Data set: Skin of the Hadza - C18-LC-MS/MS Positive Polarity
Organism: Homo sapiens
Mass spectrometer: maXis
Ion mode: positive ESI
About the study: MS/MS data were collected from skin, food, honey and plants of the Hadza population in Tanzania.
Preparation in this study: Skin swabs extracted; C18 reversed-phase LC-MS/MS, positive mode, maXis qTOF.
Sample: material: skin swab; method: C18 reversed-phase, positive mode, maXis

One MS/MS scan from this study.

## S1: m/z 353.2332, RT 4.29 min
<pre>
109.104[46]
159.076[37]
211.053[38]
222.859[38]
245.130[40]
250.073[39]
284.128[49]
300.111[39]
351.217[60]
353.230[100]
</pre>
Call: Tentative composition C20H33O5+. Much of the strong signal is not assigned to this ion.
